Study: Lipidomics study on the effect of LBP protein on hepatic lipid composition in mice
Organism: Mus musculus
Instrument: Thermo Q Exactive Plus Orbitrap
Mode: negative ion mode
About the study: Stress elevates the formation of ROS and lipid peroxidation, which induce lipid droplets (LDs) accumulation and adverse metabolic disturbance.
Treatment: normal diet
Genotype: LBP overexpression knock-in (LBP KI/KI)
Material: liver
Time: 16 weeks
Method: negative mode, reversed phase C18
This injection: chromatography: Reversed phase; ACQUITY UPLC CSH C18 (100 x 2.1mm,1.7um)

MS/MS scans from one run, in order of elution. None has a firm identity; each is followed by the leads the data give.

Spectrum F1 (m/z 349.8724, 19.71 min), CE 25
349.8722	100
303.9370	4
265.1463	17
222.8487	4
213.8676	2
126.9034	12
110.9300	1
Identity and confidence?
Reads as inorganic or metal-containing ion.

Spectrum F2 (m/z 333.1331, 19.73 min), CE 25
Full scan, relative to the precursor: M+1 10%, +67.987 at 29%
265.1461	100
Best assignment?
Ion formula probably C13H26NaO6S-. This ion alone may not settle the call.
Fragment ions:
m/z 265.1461 C12H25O4S- loss of CHNaO2

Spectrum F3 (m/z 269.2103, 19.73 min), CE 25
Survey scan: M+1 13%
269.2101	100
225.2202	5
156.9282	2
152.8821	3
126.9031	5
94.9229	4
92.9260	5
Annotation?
Ion formula probably C16H29O3-.

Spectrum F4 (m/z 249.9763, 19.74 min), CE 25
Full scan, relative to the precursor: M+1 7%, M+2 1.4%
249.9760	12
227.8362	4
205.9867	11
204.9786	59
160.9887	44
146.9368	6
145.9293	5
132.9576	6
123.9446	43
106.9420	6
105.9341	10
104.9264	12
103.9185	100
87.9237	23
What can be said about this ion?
Reads as inorganic or metal-containing ion.

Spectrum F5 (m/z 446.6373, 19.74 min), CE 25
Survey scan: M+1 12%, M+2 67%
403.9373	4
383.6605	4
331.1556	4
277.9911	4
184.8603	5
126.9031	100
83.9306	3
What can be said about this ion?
Reads as inorganic or metal-containing ion.

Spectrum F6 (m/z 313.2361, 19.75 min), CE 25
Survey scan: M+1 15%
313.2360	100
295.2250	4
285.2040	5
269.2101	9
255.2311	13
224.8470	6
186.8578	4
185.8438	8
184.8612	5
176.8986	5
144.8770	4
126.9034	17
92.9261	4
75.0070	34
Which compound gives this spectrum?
Ion formula probably C18H33O4-.

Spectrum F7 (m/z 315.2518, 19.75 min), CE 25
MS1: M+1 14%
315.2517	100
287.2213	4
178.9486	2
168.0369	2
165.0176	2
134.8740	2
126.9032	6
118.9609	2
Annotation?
Ion formula probably C18H35O4-. A better scan would help confirm this.

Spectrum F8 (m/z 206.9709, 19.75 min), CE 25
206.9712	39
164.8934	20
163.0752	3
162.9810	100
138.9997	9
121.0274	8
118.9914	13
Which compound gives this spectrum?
Reads as inorganic or metal-containing ion.

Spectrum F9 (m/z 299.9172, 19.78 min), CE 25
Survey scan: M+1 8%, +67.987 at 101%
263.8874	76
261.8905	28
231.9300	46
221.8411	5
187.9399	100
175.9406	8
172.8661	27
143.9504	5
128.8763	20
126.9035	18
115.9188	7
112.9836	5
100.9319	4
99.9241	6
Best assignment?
Reads as inorganic or metal-containing ion.

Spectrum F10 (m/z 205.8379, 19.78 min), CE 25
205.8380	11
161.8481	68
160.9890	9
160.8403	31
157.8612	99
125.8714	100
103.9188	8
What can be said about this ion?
Reads as inorganic or metal-containing ion.

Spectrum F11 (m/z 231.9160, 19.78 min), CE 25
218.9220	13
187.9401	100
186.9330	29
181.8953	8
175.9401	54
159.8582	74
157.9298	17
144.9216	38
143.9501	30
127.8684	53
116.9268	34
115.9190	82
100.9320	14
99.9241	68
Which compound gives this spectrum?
Reads as inorganic or metal-containing ion. The spectrum may be mixed.

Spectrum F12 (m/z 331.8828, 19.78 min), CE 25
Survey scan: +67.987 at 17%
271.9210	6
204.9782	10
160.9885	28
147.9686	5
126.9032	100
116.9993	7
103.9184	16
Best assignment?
Reads as inorganic or metal-containing ion.

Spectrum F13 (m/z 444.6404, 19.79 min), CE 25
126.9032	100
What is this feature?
Reads as inorganic or metal-containing ion.

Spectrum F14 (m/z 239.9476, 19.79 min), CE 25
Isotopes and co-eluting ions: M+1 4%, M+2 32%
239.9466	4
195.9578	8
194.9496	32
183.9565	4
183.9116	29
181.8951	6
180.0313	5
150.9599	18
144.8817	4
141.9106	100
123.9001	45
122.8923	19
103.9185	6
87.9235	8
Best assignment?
Reads as inorganic or metal-containing ion.

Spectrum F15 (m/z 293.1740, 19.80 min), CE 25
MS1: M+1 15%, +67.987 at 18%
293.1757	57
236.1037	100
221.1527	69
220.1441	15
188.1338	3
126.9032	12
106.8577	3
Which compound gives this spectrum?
Ranked ion formulas (unconfirmed): C17H25O4-, score 0.84.

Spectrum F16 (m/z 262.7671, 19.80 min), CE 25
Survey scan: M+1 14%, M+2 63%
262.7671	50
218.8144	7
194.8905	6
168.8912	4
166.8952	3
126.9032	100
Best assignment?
Reads as inorganic or metal-containing ion.

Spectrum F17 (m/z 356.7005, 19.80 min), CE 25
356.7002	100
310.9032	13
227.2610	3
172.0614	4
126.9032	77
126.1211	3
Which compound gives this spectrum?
Reads as inorganic or metal-containing ion.

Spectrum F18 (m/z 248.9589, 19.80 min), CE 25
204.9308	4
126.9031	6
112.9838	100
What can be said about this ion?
Reads as inorganic or metal-containing ion. The spectrum may be mixed.

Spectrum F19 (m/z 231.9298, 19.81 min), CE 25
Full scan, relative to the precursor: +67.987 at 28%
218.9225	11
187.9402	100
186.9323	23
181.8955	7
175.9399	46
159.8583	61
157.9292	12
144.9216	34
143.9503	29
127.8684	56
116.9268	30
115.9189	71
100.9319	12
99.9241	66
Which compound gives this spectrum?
Reads as inorganic or metal-containing ion.

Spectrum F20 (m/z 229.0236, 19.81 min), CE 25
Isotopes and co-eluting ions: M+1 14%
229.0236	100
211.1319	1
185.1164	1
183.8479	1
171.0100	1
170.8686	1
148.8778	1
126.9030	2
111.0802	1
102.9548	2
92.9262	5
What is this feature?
Reads as inorganic or metal-containing ion.

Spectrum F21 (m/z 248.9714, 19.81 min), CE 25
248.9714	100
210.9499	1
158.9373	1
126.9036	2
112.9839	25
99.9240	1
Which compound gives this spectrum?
Reads as inorganic or metal-containing ion.

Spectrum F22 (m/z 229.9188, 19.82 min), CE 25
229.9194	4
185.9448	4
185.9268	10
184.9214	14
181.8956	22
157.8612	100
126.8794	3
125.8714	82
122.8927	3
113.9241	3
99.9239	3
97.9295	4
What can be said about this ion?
Reads as inorganic or metal-containing ion.

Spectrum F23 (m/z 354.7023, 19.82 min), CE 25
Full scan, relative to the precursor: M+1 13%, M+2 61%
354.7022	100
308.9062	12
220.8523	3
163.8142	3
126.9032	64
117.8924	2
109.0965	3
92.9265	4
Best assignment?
Reads as inorganic or metal-containing ion.

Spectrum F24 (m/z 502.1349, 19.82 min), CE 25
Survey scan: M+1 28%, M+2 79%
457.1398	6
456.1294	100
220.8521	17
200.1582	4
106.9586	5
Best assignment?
Precursor loses CH2O2 to 456.1294. Ranked ion formulas (unconfirmed): C21H28NO11S-, score 0.10.

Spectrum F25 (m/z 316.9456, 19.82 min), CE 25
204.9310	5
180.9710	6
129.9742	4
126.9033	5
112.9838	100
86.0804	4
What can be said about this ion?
Probably not a sample metabolite as such: salt cluster ion, C5HO6F6Na2-. The spectrum may be mixed.

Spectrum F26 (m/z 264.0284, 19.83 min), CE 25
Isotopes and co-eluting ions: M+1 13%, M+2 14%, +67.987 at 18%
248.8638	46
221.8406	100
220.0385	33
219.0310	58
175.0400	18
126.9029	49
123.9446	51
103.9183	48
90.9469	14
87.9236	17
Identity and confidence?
Reads as inorganic or metal-containing ion.

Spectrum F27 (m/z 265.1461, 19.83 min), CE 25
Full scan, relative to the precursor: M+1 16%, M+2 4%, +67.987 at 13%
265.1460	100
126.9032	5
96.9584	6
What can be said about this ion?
Reads as inorganic or metal-containing ion.

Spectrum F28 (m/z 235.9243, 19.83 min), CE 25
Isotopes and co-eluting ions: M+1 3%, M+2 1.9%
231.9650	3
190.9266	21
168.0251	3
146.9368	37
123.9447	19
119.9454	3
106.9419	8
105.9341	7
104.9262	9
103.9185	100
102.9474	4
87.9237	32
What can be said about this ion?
Reads as inorganic or metal-containing ion.

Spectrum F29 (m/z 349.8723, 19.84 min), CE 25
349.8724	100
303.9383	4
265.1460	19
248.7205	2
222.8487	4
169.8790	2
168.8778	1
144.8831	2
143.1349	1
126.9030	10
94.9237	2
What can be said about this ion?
Reads as inorganic or metal-containing ion.
